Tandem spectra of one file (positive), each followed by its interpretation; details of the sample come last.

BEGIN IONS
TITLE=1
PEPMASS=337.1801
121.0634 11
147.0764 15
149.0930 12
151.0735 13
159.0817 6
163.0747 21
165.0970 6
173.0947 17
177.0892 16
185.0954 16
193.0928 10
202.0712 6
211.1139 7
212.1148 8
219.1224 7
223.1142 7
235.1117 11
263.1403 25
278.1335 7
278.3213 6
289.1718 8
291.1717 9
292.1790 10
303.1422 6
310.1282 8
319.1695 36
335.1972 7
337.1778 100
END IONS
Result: Best ion formula, uncertain: C22H25O3+. Retention time: 197 s.

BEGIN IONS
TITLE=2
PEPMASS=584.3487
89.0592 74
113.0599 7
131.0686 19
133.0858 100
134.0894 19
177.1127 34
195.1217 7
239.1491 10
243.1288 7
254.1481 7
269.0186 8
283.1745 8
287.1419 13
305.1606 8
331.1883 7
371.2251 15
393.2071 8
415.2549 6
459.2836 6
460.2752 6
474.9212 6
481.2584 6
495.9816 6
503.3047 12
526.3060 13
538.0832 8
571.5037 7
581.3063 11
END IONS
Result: Fragments with one fitting formula: 113.0599 C6H9O2+, 89.0592 C4H9O2+. Often a marker: 89.0592 (polyethylene glycol unit); isomers are possible. Retention time: 221 s.

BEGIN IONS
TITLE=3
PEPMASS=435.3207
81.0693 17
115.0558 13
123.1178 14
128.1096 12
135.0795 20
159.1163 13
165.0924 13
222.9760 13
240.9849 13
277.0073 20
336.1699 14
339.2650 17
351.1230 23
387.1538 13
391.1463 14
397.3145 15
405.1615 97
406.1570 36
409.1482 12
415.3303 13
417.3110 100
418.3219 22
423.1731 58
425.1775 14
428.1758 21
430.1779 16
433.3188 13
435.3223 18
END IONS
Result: Mass differences fit H2O to 417.3110. Fragments with one fitting formula: 159.1163 C12H15+, 81.0693 C6H9+. Retention time: 313 s.

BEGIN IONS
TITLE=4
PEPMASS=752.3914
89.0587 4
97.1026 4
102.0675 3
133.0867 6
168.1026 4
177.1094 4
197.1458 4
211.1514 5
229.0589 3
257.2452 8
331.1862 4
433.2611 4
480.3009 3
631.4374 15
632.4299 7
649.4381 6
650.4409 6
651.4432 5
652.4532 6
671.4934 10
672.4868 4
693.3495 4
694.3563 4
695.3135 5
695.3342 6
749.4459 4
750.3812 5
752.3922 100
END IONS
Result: Fragments with one fitting formula: 168.1026 C9H14NO2+, 89.0587 C4H9O2+. Often a marker: 89.0587 (polyethylene glycol unit); isomers are possible. Retention time: 356 s.

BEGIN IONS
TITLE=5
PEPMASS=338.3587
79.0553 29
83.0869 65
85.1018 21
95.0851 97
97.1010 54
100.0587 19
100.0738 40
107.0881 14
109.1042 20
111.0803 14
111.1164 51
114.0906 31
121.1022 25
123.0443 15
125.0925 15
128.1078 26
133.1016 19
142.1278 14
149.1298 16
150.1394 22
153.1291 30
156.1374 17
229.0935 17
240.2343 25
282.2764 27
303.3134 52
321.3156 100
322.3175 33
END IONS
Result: Fragments with one fitting formula: 133.1016 C10H13+, 123.0443 C7H7O2+, 111.1164 C8H15+, 97.1010 C7H13+, 95.0851 C7H11+, 85.1018 C6H13+. Retention time: 504 s.

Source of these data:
Organism or sample type: Homo sapiens
MS platform: maXis impact HD
Preparation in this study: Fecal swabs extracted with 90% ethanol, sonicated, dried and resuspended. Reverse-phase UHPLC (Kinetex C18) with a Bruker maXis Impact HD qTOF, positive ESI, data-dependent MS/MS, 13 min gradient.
Material: stool (fecal swab)
Method: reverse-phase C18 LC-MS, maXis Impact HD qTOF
Extract: 90% ethanol-water
Study: American Gut Phase 1 - Metabolomics
Keywords: human, stool, fecal, metabolome
